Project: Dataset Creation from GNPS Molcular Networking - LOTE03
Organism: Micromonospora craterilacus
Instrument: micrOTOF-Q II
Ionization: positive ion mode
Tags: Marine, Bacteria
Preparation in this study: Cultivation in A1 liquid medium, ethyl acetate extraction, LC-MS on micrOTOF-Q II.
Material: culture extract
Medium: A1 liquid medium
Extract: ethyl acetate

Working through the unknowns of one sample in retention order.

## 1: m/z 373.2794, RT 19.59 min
(355.2664) 100.00 (C24H35O2+ (loss of H2O)), (356.2656) 31.15, (373.2780) 16.99 (precursor), (297.1977) 12.71, (315.1974) 10.38 (C20H27O3+ (loss of C4H10)), (105.0696) 8.64 (C8H9+), (337.2398) 7.77, (303.1938) 6.03 (C19H27O3+ (loss of C5H10)), (335.2526) 4.76, (273.1861) 4.70 (C18H25O2+), (338.2771) 4.35, (321.2209) 4.29 (C23H29O+ (loss of CH8O2)), (339.2543) 4.12, (312.1903) 4.00, (269.1247) 3.94, (298.2220) 3.54, (133.0959) 3.36, (107.0825) 3.31, (270.2870) 3.25, (283.1948) 3.19, (120.1036) 3.07, (263.1301) 3.02
Result: Tentative composition C24H37O3+. A better scan would help confirm this.

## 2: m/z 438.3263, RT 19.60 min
(339.2719) 100.00 (C24H35O+ (loss of CH9NO4)), (367.2652) 66.65 (C25H35O2+ (loss of H9NO3)), (321.2580) 43.77 (C24H33+), (385.2764) 34.18 (C25H37O3+ (loss of 2 H2O + NH3)), (340.2742) 21.03, (285.1863) 20.21, (368.2682) 17.94, (105.0717) 15.08 (C8H9+), (349.2560) 11.51 (C25H33O+ (loss of H11NO4)), (119.0846) 10.55 (C9H11+), (91.0511) 9.75, (95.0840) 8.64 (C7H11+), (281.2255) 8.26, (287.2039) 8.06, (107.0882) 8.01, (322.2620) 7.29, (117.0703) 7.12 (C9H9+), (386.2757) 6.82, (303.1966) 6.40, (143.0874) 6.12 (C11H11+), (129.0702) 5.08 (C10H9+), (109.1025) 4.17 (C8H13+)
Result: Tentative composition C25H44NO5+.

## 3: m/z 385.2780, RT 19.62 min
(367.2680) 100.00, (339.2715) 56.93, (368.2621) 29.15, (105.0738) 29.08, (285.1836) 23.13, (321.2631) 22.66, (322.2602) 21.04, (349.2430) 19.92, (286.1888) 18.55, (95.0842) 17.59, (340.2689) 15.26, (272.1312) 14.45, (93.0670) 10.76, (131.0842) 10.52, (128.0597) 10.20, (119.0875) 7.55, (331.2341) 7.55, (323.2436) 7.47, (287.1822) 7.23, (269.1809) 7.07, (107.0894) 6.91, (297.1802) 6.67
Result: Neutral losses: H2O to 367.2680, CH2O2 to 339.2715, CH2O2 + H2O to 321.2631. Formula: undetermined. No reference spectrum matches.

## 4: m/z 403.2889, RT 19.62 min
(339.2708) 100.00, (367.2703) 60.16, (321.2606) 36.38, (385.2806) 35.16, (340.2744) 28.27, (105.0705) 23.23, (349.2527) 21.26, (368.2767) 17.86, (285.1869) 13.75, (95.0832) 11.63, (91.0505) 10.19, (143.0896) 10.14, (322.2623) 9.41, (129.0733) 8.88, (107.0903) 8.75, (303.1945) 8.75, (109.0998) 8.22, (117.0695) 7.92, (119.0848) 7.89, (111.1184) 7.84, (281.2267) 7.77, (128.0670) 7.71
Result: Neutral losses: 3 H2O to 349.2527, CH2O2 + H2O to 339.2708. Small ions: 111.1184 C8H15+. Formula: undetermined. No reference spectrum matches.

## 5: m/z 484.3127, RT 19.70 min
(466.3004) 100.00 (C26H44NO4S+ (loss of H2O)), (467.3111) 32.98, (341.2865) 19.56, (468.3173) 14.77, (105.0714) 9.14 (C8H9+), (323.2751) 9.02, (285.2164) 8.84, (109.1151) 6.41, (325.2050) 5.57, (344.1959) 5.57, (355.2571) 5.15, (270.1105) 5.08, (115.0538) 4.66 (C9H7+), (370.1920) 4.60, (431.2870) 4.48, (304.1502) 4.42, (401.3026) 4.18 (C26H41O3+ (loss of H5NO2S)), (337.3008) 3.93, (356.2276) 3.93, (447.2959) 3.93, (215.1175) 3.75, (358.2123) 3.69
Result: Tentatively Taurolithocholic acid, CC(CCC(=O)NCCS(=O)(=O)O)C1CCC2C3CCC4CC(O)CCC4(C)C3CCC12C (C26H45NO5S, [M+H]+).
Ranked candidates for C26H45NO5S [M+H]+: Taurolithocholic acid, CC(CCC(=O)NCCS(=O)(=O)O)C1CCC2C3CCC4CC(O)CCC4(C)C3CCC12C: 0.63 | other: 0.37

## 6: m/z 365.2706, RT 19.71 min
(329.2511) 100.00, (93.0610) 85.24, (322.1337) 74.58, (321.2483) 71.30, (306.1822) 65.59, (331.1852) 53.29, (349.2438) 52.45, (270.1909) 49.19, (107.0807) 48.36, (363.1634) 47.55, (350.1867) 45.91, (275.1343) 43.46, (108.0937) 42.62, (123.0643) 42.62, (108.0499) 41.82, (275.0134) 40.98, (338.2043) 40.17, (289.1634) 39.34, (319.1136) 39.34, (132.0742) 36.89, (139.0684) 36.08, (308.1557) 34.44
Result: Neutral losses: 2 H2O to 329.2511. Formula: undetermined. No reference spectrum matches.

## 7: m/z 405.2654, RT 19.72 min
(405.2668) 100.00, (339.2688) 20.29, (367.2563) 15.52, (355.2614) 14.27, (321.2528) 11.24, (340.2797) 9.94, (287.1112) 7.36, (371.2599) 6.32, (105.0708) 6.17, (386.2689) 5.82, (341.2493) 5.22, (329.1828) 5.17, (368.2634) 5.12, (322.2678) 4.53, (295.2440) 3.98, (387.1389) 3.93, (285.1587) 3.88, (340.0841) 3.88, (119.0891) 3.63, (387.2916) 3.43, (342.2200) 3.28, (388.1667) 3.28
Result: Tentative composition C24H37O5+.

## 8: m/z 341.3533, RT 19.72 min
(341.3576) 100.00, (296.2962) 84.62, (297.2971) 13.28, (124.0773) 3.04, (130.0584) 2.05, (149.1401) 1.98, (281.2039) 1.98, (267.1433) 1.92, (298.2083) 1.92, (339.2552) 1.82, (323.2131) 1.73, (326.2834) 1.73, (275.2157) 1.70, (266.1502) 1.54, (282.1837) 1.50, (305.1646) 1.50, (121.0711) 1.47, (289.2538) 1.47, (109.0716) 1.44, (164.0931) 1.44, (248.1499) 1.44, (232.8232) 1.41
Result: Neutral losses: C2H7N to 296.2962. Candidate ion formulas, none certain: C21H45N2O+, score 0.13. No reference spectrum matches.
